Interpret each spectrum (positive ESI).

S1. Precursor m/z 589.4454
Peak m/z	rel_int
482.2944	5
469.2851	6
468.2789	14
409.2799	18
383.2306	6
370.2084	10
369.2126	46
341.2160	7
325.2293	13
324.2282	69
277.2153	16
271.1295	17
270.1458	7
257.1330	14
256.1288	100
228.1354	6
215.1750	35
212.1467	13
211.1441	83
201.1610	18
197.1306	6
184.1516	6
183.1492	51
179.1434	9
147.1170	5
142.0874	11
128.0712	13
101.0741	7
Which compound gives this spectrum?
Ion formula C36H61O6+; adduct and structure open. A better scan would help confirm this. Much of the strong signal is not assigned to this ion. RT = 373 s

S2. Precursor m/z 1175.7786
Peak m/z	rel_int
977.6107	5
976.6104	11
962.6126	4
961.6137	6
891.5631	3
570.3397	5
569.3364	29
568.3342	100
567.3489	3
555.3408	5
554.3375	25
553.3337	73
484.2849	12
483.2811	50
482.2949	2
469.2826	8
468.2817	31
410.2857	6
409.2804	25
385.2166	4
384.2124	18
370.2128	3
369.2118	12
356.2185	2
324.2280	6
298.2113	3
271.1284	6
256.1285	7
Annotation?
Ion formula probably C58H103N12O13+. Much of the strong signal is not assigned to this ion. RT = 376 s

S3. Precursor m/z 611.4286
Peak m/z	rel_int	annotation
409.2788	3
324.2273	11
319.2133	3
318.2103	19
317.2079	100	C18H30NaO3+
310.2108	3
296.1962	5
211.1439	12
201.1602	2
183.1492	4
Best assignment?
Ion formula probably C36H60NaO6+. This ion alone may not settle the call. (p = 0.80). RT = 377 s

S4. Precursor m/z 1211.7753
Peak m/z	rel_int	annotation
1211.7749	100	C59H104N12NaO13+ precursor
1210.2692	1
807.4641	1
777.3779	1
723.4372	1
722.4066	2
585.0034	1
511.2966	1
511.2177	1
489.2691	1
483.2982	1
481.2261	1
455.2524	6
441.2465	1
424.1967	1
406.2430	1
389.1366	1
373.1928	1
372.1891	1
370.2006	2
353.2169	3
313.1913	1	C19H25N2O2+
258.1229	1
242.1501	2	C11H20N3O3+
233.0406	1
207.1250	1	C10H15N4O+
129.0652	1	C5H9N2O2+
128.0863	1
What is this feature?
Ion C59H104N12NaO13+, likely [M+Na]+ of C59H104N12O13; structure open. This ion alone may not settle the call. (p = 0.73). RT = 383 s

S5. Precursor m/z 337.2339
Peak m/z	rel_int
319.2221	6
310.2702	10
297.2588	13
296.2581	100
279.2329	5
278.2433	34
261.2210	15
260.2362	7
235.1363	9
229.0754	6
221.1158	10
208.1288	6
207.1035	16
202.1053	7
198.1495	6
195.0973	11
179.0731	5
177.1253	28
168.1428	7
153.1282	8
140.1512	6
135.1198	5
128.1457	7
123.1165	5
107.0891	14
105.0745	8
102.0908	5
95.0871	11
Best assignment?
Ion formula probably C18H34NaO4+. A better scan would help confirm this. Much of the strong signal is not assigned to this ion. RT = 387 s

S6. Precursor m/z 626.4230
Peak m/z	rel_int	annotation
626.4246	5	C30H56N7O7+ precursor
624.0323	22
623.0312	50
541.0096	8
540.0071	3
509.3102	6	C24H41N6O6+
478.9935	3
476.9927	3
410.2826	8
409.2778	14	C16H37N6O6+
382.2509	9
381.2470	26	C14H33N6O6+
333.2031	5
325.2312	19
324.2272	46
319.2243	4
317.2071	8	C15H29N2O5+
313.2197	3
297.2005	15
296.1956	74
229.1541	5
228.1721	5
216.1785	3
215.1744	13
212.1475	14
211.1440	100	C11H19N2O2+
184.1518	8
183.1498	41	C10H19N2O+
Best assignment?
Ion formula probably C30H56N7O7+. (p = 0.56). RT = 388 s.
Ranked candidates for C30H55N7O7 [M+H]+: CC(C)CC(CO)NC(=O)C(CCC(N)=O)NC(=O)C(C)(C)NC(=O)C(C)(C)NC(=O)C(CC(C)C)NC(=O)C1CCCN1 (in silico) 0.10; other 0.90

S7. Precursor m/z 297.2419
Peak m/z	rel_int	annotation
279.2288	9
261.2196	11
251.2385	8	C17H31O+
195.1731	7
193.1643	7
184.1402	12
183.1383	100	C11H19O2+
169.1600	18
163.1489	10	C12H19+
159.1160	7
155.1071	10	C9H15O2+
151.1134	7
149.1363	12
149.0971	9	C10H13O+
147.1168	14	C11H15+
145.1024	9	C11H13+
139.1111	12	C9H15O+
137.0972	13	C9H13O+
135.1184	22
133.1024	9	C10H13+
121.1013	32	C9H13+
119.0863	11	C9H11+
111.0819	18
110.1066	7
109.1024	40
107.0864	25	C8H11+
105.0718	9
95.0867	40
Best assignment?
Ion formula C18H33O3+; adduct and structure open. A better scan would help confirm this. (p = 0.96). RT = 390 s

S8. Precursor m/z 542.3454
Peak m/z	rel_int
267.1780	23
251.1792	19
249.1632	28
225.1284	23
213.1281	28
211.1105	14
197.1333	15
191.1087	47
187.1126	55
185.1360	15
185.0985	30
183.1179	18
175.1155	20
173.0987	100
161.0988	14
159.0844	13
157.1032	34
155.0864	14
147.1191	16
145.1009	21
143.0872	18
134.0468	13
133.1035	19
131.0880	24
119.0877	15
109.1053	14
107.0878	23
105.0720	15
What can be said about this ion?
Ion formula probably C32H48NO6+. A better scan would help confirm this. Much of the strong signal is not assigned to this ion. RT = 393 s

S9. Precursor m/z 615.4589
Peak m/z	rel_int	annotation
613.4124	3
612.4072	4
567.3068	2
403.2697	2
381.2483	7
324.2350	2
321.2336	2
320.2286	30
319.2234	100	C18H32NaO3+
319.1755	2
317.2113	3
298.2001	3
297.1973	10
296.1958	20
270.1475	4
248.2087	2
237.1583	2
215.1796	5	C16H23+
215.1406	3
214.1532	5
212.1455	4
211.1407	5
192.1509	2
183.1494	10
161.0658	2
132.0929	2
104.1088	2
Annotation?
Ion formula probably C36H64NaO6+. A better scan would help confirm this. (p = 0.85). RT = 393 s

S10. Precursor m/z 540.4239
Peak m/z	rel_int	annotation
540.4282	7	C31H58NO6+ precursor
538.6216	3
537.6182	4
366.3335	6
342.3227	3
341.3229	26
340.3199	100	C21H42NO2+
300.2915	2
284.2672	14
283.2628	54	C18H35O2+
124.1198	2
123.1175	18	C9H15+
102.0922	14	C5H12NO+
Identity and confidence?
Ion C31H58NO6+, likely [M+H]+ of C31H57NO6; structure open. Class: Fatty Acyls. (p = 0.81). RT = 409 s.
Ranked candidates for C31H57NO6 [M+H]+: CCCCCCCCCCCCCCCC(=O)OCCN1C(C)(C)CC(OC(=O)CCC(=O)O)CC1(C)C (in silico) 0.23; other 0.77

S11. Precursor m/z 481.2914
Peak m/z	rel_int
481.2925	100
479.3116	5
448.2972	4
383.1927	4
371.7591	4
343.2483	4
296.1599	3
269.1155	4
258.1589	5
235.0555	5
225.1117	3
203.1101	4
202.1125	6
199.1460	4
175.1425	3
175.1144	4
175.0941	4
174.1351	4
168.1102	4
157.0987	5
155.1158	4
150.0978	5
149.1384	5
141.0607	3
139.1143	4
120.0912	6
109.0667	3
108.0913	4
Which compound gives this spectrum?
Ion formula probably C28H42NaO5+. This ion alone may not settle the call. RT = 409 s

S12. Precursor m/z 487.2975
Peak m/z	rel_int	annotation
449.3161	5
431.2263	8
394.2701	4
376.1737	9
375.1721	100	C21H28O4P+
375.1344	6
337.1121	4
320.1168	12	C17H21O4P+•
319.1088	96	C17H20O4P+
264.0461	5
263.0473	62	C13H12O4P+
249.1944	4
215.1044	4
205.1064	4
187.1516	4
184.0705	4
181.1060	5
177.1632	5	C13H21+
173.1285	4
173.0989	6
171.1189	4
167.1147	4
166.0621	4
159.1158	4
157.1015	4	C12H13+
151.1429	4
133.1007	5	C10H13+
106.0539	4
Which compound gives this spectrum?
Ion C29H44O4P+, likely [M+H]+ of C29H43O4P; structure open. A better scan would help confirm this. (p = 0.77). RT = 411 s.
Ranked candidates for C29H43O4P [M+H]+: CC(C)(C)c1cc2c(c(C(C)(C)C)c1)OP(=O)(O)Oc1c(cc(C(C)(C)C)cc1C(C)(C)C)C2 0.17; other 0.83

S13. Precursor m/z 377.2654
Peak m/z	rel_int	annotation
377.2666	17	C21H38NaO4+ precursor
375.3068	7
368.3531	18
312.2968	9
311.2929	24
253.1899	7
252.1866	10
251.1792	15
250.1747	7
211.1492	10
209.1389	8
197.1343	12
185.1328	9	C14H17+
183.1185	11
171.1185	13
160.1236	7
159.1179	40	C12H15+
158.1052	9
157.1022	100	C12H13+
149.1348	7
147.1178	7	C11H15+
143.0880	13
142.0765	7
135.1178	8	C10H15+
123.1191	8
121.1031	11
109.1037	9
102.0926	19
Best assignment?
Likely the lipid MG 18:2 (C21H38O4, [M+Na]+). This ion alone may not settle the call. (p = 0.89). RT = 416 s

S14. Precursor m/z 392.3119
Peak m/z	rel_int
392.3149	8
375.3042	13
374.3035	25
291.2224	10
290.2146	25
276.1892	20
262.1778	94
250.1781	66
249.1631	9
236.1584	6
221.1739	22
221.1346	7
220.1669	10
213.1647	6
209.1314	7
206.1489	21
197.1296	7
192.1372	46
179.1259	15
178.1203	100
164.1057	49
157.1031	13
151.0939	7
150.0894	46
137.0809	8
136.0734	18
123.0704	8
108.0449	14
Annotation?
Losses from the precursor: H2O to 374.3035. Fragments with one fitting formula: 108.0449 C6H6NO+. RT = 419 s

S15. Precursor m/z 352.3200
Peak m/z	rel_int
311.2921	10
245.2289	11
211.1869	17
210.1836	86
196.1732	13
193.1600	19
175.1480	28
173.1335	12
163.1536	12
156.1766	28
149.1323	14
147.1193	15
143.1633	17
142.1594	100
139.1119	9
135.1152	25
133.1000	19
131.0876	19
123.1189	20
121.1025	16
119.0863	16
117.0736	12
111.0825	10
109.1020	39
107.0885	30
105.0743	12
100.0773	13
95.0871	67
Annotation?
Ion formula probably C22H42NO2+. A better scan would help confirm this. RT = 421 s

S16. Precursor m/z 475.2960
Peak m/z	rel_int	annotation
419.2402	4
364.1772	11
363.1722	53	C20H28O4P+
309.1192	2
308.1135	15
307.1095	84	C16H20O4P+
252.0502	12
251.0472	100	C12H12O4P+
147.1184	2
Best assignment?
Ion C28H44O4P+, likely [M+H]+ of C28H43O4P; structure open. Class: Organic phosphoric acids and derivatives. (p = 0.90). RT = 423 s.
Ranked candidates for C28H43O4P [M+H]+: bis(2,4-ditert-butylphenyl) hydrogen phosphate, CC(C)(C)c1ccc(OP(=O)(O)Oc2ccc(C(C)(C)C)cc2C(C)(C)C)c(C(C)(C)C)c1 0.30; bis(2,6-ditert-butylphenyl) hydrogen phosphate, CC(C)(C)c1cccc(C(C)(C)C)c1OP(=O)(O)Oc1c(C(C)(C)C)cccc1C(C)(C)C 0.07; CC(C)(C)CC(C)(C)c1ccc(OP(=O)(O)Oc2ccc(C(C)(C)CC(C)(C)C)cc2)cc1 0.04; bis(3,5-ditert-butylphenyl) hydrogen phosphate, CC(C)(C)c1cc(OP(=O)(O)Oc2cc(C(C)(C)C)cc(C(C)(C)C)c2)cc(C(C)(C)C)c1 0.03; other 0.56

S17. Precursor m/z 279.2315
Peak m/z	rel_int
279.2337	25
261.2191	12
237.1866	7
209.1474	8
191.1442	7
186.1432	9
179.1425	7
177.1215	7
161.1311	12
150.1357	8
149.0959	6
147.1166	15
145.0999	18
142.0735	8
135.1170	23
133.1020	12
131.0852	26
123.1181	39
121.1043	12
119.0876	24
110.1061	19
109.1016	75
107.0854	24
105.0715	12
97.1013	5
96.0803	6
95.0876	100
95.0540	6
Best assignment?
Ion formula C18H31O2+; adduct and structure open. A better scan would help confirm this. RT = 423 s

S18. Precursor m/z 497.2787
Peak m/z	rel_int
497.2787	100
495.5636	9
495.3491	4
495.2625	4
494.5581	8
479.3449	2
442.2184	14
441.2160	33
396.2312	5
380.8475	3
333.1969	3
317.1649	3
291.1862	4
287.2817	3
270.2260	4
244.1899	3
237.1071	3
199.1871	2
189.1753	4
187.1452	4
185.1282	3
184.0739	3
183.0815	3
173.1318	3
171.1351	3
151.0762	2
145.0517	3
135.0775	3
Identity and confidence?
Ion formula C28H43NaO4P+; adduct and structure open. This ion alone may not settle the call. RT = 425 s

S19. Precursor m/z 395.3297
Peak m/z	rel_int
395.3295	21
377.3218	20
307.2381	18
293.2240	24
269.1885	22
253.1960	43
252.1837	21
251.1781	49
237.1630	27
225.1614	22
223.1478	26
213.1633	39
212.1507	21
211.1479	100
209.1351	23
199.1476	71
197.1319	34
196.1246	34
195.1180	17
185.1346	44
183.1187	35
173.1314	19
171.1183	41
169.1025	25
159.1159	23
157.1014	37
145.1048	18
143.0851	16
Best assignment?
Ion formula C28H43O+; adduct and structure open. RT = 429 s

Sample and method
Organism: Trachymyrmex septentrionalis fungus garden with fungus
MS platform: maXis
Sample metadata: extract: dichloromethane-methanol 2:1; material: fungus garden; method: C18 reverse phase, ESI positive, maXis Q-TOF; strain: JKS1884
Study: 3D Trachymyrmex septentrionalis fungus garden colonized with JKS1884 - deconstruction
